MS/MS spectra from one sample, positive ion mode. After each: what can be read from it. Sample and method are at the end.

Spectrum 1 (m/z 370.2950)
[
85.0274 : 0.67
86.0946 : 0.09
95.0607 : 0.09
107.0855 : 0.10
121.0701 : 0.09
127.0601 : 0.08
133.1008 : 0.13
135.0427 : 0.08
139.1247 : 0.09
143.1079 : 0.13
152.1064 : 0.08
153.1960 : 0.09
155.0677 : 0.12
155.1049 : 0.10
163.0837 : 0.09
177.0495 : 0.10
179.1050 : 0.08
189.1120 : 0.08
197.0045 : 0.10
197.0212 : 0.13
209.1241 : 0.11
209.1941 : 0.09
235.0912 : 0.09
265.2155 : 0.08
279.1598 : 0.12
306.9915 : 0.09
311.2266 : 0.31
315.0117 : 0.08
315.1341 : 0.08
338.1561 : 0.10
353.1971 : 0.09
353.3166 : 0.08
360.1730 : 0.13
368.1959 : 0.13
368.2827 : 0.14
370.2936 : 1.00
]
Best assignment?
Ion formula C21H40NO4+; adduct and structure open. This scan alone may not settle the call. Observed at 4.4 min.

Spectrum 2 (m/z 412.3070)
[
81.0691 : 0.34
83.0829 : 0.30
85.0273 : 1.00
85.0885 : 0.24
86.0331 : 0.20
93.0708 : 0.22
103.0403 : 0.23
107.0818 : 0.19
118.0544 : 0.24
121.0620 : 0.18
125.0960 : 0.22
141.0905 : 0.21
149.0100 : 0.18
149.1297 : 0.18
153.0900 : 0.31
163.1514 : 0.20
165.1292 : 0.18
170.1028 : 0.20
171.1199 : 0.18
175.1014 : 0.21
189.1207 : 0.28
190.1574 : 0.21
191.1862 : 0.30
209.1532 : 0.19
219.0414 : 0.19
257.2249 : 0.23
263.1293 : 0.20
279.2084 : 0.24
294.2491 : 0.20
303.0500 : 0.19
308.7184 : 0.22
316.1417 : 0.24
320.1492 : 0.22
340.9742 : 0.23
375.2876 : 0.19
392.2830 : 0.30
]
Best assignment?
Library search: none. No confident formula. Fragments with one fitting formula: 125.0960 C8H13O+, 107.0818 C3H11N2O2+. Observed at 4.5 min.

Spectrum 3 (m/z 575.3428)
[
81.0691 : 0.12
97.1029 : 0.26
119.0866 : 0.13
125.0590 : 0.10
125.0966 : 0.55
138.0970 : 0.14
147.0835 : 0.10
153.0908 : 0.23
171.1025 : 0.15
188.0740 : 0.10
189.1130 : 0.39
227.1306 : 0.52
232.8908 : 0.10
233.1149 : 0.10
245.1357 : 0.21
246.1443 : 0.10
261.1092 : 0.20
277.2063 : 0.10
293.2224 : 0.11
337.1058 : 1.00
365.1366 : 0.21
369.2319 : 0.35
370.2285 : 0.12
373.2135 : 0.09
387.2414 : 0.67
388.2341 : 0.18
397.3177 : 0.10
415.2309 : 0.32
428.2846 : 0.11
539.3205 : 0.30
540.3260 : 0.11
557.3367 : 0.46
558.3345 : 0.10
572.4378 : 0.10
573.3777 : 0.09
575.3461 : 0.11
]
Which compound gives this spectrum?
Tentative composition C29H51O11+. This scan alone may not settle the call. Observed at 4.5 min.

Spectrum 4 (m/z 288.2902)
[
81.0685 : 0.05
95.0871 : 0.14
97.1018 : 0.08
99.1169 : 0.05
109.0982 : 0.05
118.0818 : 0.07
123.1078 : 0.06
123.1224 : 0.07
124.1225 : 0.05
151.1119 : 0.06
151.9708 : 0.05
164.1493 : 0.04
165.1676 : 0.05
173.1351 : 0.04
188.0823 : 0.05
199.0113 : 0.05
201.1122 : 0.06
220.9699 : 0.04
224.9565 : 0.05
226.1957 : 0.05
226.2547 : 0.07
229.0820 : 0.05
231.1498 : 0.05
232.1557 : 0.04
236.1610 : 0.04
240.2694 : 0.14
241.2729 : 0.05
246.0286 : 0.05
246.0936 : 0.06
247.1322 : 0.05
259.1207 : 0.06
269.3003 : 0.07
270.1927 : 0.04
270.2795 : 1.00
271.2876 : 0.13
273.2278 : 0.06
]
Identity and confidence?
C17H38NO2+; most likely C17H37NO2 as [M+H]+. No structure assigned. (p = 0.78). Observed at 4.5 min.
Annotated peaks: 270.2795: C17H36NO+ loss of H2O | 240.2694: C16H34N+ loss of CH4O2 | 99.1169: C7H15+ | 97.1018: C7H13+

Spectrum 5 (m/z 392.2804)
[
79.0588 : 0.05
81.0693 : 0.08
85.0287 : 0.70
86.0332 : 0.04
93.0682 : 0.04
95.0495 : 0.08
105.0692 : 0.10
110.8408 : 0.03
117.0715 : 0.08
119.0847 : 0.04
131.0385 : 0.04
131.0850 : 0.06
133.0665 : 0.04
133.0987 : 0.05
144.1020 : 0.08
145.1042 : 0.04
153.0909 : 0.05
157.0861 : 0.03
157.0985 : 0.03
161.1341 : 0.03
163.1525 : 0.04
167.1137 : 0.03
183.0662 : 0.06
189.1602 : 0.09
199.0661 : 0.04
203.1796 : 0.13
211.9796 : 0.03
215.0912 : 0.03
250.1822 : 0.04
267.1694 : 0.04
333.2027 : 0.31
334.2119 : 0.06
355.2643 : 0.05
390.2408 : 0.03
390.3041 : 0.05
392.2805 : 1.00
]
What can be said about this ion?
C23H38NO4+; most likely C23H37NO4 as [M+H]+. No structure assigned. (p = 0.82). Observed at 4.5 min.
Annotated peaks: 392.2805: C23H38NO4+ precursor | 203.1796: C15H23+ | 183.0662: C9H11O4+ | 157.0861: C8H13O3+ | 153.0909: C9H13O2+ | 144.1020: C7H14NO2+ | 131.0850: C10H11+ | 119.0847: C9H11+ | 105.0692: C8H9+ | 95.0495: C6H7O+ | 85.0287: C4H5O2+ | 81.0693: C6H9+

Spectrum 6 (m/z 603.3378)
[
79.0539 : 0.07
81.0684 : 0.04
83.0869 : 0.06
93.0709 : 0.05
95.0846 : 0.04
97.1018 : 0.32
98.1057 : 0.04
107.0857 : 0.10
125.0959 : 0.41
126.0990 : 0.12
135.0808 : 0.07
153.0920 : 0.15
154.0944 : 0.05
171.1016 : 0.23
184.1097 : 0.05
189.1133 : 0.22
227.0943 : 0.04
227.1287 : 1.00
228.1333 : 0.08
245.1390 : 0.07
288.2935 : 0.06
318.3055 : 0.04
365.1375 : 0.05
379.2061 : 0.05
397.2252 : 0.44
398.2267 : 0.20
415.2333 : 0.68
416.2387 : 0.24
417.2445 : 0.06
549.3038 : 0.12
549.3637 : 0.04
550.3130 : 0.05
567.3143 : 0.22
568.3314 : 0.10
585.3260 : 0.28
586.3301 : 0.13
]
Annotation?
Tentative composition C30H51O12+. Observed at 4.5 min.
Annotated peaks: 585.3260: C30H49O11+ loss of H2O | 415.2333: C21H35O8+ | 245.1390: C12H21O5+ | 227.1287: C12H19O4+ | 189.1133: C9H17O4+ | 171.1016: C9H15O3+ | 153.0920: C9H13O2+ | 135.0808: C9H11O+ | 125.0959: C8H13O+ | 107.0857: C8H11+ | 97.1018: C7H13+ | 93.0709: C7H9+ | 79.0539: C6H7+

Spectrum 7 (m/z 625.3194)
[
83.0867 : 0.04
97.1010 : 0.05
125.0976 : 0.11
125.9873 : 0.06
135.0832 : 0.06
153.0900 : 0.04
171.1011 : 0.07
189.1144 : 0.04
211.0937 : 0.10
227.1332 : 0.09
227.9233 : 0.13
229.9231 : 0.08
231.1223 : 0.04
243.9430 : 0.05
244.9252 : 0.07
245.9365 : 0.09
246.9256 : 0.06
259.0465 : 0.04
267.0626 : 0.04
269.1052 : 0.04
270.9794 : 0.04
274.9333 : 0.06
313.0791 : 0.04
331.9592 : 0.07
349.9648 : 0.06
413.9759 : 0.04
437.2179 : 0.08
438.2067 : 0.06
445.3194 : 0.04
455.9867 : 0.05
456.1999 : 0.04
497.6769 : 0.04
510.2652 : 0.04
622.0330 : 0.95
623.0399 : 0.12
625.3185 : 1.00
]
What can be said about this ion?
Tentative composition C30H50NaO12+. This scan alone may not settle the call. Some main peaks are unassigned, so the spectrum may be mixed. Observed at 4.5 min.

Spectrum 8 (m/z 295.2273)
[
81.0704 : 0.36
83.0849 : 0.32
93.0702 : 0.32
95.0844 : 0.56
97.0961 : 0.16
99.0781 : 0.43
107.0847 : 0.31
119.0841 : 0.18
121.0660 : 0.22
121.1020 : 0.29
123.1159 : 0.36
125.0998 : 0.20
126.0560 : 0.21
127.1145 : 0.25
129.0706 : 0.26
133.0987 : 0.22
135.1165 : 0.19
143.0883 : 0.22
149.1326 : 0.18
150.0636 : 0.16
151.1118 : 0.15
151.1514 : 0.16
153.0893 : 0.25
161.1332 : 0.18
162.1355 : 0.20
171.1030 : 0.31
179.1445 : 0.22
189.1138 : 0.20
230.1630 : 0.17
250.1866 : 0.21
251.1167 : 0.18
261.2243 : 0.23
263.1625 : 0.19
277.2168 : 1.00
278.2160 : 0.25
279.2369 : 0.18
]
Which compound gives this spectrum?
Ion formula C18H31O3+; adduct and structure open. Observed at 4.6 min.

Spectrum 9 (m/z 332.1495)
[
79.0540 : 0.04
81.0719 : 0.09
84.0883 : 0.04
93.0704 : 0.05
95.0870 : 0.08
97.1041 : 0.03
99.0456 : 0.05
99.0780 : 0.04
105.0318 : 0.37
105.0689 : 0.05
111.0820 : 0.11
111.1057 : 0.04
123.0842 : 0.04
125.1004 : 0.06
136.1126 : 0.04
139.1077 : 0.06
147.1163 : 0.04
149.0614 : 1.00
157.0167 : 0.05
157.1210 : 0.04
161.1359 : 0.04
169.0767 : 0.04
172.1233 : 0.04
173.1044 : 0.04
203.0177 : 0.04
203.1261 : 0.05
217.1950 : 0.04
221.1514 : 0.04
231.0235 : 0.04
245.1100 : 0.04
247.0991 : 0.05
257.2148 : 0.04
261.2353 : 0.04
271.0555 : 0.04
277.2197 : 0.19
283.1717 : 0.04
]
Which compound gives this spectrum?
Ion formula C18H22NO5+; adduct and structure open. Some main peaks are unassigned, so the spectrum may be mixed. Observed at 4.6 min.

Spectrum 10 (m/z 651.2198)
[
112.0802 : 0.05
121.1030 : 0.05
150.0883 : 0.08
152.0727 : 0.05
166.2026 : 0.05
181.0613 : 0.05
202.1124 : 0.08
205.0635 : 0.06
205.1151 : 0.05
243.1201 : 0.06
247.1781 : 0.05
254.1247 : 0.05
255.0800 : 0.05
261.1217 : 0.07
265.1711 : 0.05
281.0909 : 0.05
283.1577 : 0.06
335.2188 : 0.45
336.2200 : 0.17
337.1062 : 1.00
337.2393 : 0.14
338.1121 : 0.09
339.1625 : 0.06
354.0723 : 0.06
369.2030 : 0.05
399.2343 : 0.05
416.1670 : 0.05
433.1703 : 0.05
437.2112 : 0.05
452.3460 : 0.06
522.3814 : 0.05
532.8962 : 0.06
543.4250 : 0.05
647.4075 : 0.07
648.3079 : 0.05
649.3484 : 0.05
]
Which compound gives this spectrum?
Tentative composition C36H36NaO10+. This scan alone may not settle the call. (p = 0.80). Observed at 4.6 min.
Annotated peaks: 437.2112: C30H29O3+ | 255.0800: C19H11O+ | 243.1201: C10H20NaO5+ | 205.0635: C13H10NaO+

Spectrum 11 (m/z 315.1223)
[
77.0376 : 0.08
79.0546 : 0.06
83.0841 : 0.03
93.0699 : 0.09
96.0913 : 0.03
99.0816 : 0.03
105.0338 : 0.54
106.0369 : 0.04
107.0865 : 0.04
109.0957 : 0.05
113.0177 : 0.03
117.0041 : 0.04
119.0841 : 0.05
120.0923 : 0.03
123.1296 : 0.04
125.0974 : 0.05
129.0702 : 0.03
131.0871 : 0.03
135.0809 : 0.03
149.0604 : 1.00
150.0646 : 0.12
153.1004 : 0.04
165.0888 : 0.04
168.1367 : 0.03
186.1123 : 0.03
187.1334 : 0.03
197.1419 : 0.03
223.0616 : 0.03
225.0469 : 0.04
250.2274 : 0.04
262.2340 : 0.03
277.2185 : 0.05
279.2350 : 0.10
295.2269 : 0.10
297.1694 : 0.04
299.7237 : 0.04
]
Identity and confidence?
[M+H]+ of C18H18O5; best candidate, uncertain: Diethylene glycol dibenzoate, O=C(OCCOCCOC(=O)c1ccccc1)c1ccccc1. (p = 0.52). Observed at 4.6 min.
Annotated peaks: 149.0604: C9H9O2+ | 105.0338: C7H5O+ | 93.0699: C7H9+ | 79.0546: C6H7+
Structure candidates for C18H18O5 [M+H]+, most likely first: 52% Diethylene glycol dibenzoate, O=C(OCCOCCOC(=O)c1ccccc1)c1ccccc1 | 4% 2-[2-(2-benzoyloxyethoxy)ethyl]benzoic acid, O=C(OCCOCCc1ccccc1C(=O)O)c1ccccc1 | 44% other

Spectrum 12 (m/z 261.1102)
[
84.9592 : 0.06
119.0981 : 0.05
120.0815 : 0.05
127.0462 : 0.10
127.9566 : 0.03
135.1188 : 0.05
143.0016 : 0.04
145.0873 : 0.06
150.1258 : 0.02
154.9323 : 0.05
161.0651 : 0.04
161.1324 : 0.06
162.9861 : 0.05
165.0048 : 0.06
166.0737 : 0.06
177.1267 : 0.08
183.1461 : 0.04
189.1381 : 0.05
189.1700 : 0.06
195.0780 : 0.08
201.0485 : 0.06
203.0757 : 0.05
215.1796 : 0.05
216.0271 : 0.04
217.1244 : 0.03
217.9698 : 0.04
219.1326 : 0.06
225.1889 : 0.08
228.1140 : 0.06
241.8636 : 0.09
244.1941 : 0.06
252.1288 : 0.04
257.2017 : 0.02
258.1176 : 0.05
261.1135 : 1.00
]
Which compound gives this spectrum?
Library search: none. No confident formula. Fragments with one fitting formula: 161.1324 C12H17+, 120.0815 C8H10N+. Commonly read as 120.0815 (phenylalanine immonium), though other structures fit. Observed at 4.7 min.

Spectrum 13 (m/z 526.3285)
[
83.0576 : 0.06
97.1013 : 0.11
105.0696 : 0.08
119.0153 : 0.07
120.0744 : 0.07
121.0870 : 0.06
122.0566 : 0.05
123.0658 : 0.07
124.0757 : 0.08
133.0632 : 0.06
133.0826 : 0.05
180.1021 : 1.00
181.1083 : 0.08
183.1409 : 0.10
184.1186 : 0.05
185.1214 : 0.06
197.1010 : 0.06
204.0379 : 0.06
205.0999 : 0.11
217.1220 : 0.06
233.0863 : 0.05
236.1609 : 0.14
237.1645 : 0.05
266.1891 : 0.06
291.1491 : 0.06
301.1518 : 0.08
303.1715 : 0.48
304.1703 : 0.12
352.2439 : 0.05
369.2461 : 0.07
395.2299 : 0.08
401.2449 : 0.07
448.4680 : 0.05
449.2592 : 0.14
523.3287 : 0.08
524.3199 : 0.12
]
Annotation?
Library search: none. No confident formula. Fragments with one fitting formula: 124.0757 C7H10NO+, 105.0696 C8H9+, 97.1013 C7H13+. Observed at 4.7 min.

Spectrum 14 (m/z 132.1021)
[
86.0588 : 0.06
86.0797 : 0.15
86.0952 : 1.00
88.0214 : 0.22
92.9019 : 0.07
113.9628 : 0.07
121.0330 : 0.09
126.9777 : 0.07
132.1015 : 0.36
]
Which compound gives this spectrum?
Ion formula C6H14NO2+; adduct and structure open. Observed at 4.7 min.

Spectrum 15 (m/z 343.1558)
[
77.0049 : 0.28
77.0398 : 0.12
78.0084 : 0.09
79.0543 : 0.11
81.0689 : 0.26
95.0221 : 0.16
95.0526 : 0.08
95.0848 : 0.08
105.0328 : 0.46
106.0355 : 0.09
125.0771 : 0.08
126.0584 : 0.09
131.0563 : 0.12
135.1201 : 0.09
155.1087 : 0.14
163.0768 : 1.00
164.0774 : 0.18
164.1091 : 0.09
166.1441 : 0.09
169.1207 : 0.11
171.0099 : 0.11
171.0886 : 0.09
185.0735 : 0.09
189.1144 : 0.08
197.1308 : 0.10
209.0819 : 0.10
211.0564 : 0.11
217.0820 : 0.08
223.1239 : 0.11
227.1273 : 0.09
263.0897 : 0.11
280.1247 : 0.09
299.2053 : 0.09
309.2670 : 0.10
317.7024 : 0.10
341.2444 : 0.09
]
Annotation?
Ion formula C20H23O5+; adduct and structure open. This scan alone may not settle the call. Observed at 4.7 min.

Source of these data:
Organism or sample type: Homo sapiens
Mass spectrometer: maXis
Material: stool
Treatment: antibiotic use within <6 months
Extract: 90% EtOH
Clinical group: vaginal birth
Dataset: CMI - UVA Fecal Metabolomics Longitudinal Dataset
